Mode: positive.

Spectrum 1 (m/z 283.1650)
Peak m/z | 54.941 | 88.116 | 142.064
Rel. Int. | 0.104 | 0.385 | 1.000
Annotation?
Ion formula probably C14H23N2O4+. A better scan would help confirm this. (p = 0.78). Eluted at 52.5 min.
Annotated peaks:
142.064 C10H8N+ loss of C4H15NO4
Possible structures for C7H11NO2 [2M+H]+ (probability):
0.30 1-morpholin-4-ylprop-2-en-1-one, C=CC(=O)N1CCOCC1
0.70 none of these

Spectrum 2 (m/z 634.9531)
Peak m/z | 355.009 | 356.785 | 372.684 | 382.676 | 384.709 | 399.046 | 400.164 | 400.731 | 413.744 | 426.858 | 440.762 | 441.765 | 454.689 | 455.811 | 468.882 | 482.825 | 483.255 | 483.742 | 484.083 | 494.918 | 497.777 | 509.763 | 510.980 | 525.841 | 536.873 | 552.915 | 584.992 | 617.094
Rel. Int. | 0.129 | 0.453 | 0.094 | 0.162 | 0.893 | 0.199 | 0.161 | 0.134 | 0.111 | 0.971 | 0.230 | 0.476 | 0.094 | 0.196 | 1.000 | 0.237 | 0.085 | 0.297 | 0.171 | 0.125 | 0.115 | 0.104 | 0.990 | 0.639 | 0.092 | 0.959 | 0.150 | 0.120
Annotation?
Likely inorganic or metal-containing ion. (p = 0.65). Eluted at 52.5 min.

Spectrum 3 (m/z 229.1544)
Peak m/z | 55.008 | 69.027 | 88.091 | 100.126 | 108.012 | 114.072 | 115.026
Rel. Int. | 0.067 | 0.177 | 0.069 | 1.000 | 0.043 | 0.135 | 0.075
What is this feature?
Ion formula probably C11H21N2O3+. A better scan would help confirm this. Eluted at 52.5 min.

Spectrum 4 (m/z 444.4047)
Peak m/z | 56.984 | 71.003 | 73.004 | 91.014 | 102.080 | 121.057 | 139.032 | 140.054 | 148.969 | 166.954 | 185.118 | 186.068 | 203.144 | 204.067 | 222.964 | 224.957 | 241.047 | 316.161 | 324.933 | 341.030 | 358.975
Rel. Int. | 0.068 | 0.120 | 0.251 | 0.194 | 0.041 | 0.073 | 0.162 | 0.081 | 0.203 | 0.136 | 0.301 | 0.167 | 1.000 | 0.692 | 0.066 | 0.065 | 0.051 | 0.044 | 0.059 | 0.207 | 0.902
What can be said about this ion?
Ion formula probably C26H54NO4+. Some main peaks are unassigned, so the spectrum may be mixed. Eluted at 52.5 min.

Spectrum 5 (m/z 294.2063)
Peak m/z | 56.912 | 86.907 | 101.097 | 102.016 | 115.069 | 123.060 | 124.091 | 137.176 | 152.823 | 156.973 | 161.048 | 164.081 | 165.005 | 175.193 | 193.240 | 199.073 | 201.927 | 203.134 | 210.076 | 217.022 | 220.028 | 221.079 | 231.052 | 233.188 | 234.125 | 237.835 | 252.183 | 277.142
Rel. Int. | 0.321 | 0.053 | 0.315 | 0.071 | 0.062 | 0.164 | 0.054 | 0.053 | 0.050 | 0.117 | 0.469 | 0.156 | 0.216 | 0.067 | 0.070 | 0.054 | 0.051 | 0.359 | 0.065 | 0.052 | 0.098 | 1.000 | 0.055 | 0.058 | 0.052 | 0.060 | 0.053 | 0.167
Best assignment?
Ion formula probably C17H28NO3+. Some main peaks are unassigned, so the spectrum may be mixed. Eluted at 52.5 min.

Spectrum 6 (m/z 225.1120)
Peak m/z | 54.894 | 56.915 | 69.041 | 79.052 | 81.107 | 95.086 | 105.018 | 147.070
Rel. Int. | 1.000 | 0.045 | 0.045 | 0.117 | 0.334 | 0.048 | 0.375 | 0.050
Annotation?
Ion formula C12H17O4+; adduct and structure open. A better scan would help confirm this. Eluted at 52.5 min.

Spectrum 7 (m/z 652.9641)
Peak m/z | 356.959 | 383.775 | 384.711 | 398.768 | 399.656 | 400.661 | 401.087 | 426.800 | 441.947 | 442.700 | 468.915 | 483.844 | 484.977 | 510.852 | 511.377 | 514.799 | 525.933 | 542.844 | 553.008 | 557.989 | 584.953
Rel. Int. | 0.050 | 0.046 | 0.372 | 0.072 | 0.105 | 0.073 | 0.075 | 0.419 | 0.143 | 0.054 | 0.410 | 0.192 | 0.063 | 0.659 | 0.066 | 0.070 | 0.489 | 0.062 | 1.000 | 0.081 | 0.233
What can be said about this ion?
Likely inorganic or metal-containing ion. (p = 0.65). Eluted at 52.6 min.

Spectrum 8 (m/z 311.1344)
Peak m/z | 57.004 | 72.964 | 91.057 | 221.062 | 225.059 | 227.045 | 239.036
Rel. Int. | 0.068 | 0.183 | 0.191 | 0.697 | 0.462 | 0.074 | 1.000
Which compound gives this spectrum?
Likely siloxane background ion. A better scan would help confirm this. (p = 0.93). Eluted at 52.6 min.

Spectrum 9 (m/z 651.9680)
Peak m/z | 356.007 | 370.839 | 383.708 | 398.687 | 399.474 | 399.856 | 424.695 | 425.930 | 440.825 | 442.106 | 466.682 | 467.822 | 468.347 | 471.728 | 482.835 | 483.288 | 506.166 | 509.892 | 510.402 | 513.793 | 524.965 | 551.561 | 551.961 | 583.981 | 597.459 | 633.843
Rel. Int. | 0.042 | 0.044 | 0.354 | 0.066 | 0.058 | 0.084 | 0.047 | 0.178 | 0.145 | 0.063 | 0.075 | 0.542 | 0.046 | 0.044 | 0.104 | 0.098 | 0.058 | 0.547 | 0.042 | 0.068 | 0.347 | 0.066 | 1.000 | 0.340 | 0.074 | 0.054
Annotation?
Likely inorganic or metal-containing ion. (p = 0.65). Eluted at 52.6 min.

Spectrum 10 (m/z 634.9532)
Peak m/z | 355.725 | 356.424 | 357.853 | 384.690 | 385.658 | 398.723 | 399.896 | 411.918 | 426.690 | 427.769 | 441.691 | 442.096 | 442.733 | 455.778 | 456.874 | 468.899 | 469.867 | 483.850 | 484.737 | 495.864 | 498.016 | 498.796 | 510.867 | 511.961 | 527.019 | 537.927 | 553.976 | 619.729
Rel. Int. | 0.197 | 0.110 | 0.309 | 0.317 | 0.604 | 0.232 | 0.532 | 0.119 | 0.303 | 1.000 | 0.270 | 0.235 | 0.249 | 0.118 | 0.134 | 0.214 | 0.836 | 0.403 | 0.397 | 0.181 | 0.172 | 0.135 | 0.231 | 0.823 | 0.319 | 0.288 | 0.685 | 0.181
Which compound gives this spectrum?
Likely inorganic or metal-containing ion. (p = 0.65). Eluted at 52.6 min.

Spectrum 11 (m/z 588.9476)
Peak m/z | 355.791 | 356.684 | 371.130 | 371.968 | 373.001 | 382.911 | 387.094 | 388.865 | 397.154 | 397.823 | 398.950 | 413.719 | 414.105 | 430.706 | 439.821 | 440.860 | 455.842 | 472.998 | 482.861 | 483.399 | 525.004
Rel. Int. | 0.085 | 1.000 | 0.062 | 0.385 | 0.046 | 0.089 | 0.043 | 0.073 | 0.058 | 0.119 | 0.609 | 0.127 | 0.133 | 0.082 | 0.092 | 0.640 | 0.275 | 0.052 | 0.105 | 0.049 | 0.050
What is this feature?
Likely inorganic or metal-containing ion. (p = 0.65). Eluted at 52.6 min.

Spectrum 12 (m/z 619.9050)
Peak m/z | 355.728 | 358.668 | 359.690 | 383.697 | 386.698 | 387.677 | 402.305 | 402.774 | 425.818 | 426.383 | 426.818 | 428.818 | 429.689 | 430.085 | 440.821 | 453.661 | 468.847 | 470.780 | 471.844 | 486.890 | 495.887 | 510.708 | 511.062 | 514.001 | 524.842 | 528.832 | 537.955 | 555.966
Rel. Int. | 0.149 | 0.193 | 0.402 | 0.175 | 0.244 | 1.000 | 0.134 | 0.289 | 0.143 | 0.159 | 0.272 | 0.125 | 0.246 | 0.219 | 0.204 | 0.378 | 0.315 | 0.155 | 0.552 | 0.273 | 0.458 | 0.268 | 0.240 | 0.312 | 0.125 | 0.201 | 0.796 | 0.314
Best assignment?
Likely inorganic or metal-containing ion. (p = 0.65). Eluted at 52.6 min.

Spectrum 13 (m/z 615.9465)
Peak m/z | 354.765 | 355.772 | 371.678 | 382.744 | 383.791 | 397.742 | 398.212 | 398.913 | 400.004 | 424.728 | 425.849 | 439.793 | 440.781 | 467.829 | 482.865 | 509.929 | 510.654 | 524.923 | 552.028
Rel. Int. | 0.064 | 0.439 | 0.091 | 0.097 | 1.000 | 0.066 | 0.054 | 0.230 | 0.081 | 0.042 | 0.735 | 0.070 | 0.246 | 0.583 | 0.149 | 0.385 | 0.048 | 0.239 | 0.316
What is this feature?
Likely inorganic or metal-containing ion. (p = 0.65). Eluted at 52.6 min.

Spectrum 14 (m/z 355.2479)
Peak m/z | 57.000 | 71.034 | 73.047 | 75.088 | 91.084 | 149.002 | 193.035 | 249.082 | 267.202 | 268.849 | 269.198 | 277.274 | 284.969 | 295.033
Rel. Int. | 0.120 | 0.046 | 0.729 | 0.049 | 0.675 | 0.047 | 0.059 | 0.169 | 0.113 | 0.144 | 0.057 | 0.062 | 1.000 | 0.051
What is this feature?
Likely siloxane background ion. A better scan would help confirm this. (p = 0.93). Eluted at 52.6 min.

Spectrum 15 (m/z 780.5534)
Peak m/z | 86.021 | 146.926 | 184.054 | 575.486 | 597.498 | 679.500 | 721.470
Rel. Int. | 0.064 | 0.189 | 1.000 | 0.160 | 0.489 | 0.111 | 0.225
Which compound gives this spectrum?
Ion formula probably C44H79NO8P+. Some main peaks are unassigned, so the spectrum may be mixed. Eluted at 52.6 min.

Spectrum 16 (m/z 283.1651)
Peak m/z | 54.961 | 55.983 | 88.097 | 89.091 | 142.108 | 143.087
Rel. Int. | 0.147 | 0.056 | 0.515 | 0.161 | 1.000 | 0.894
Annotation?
Ion formula probably C14H23N2O4+. A better scan would help confirm this. Some main peaks are unassigned, so the spectrum may be mixed. Eluted at 52.6 min.

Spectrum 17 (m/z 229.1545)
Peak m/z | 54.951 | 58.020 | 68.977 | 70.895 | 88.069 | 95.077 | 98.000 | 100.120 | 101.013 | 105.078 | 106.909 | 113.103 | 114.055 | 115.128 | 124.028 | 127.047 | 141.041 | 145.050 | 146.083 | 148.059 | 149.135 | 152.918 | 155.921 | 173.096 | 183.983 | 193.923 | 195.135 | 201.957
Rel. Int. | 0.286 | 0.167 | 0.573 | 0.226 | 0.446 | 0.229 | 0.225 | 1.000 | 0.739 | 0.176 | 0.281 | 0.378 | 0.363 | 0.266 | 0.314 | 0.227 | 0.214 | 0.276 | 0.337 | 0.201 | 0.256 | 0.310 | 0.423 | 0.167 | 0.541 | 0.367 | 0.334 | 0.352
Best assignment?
Ion formula probably C11H21N2O3+. A better scan would help confirm this. Some main peaks are unassigned, so the spectrum may be mixed. Eluted at 52.6 min.

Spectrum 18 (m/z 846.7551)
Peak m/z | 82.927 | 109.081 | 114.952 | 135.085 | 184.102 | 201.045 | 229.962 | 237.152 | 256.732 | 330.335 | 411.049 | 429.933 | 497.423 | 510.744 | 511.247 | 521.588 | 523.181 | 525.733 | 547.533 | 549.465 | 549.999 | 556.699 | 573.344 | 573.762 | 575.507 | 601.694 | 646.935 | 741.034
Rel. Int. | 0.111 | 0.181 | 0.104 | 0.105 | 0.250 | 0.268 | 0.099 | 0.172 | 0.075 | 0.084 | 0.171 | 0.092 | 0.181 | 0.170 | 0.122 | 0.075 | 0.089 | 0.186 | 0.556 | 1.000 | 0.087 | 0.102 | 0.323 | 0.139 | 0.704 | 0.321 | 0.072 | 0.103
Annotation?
Ion formula probably C53H100NO6+. Eluted at 52.6 min.

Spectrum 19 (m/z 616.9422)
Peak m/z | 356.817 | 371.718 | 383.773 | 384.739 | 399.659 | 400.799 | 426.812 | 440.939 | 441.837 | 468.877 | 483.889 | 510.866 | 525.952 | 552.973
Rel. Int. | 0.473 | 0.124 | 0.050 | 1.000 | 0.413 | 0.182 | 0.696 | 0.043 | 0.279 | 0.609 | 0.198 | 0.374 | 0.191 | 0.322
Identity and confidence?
Likely inorganic or metal-containing ion. (p = 0.65). Eluted at 52.6 min.

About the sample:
Source: Homo sapiens
Acquired on: Orbitrap Eclipse
Material: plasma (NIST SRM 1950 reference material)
Method: MS/MS in quadrupole linear ion trap
Project: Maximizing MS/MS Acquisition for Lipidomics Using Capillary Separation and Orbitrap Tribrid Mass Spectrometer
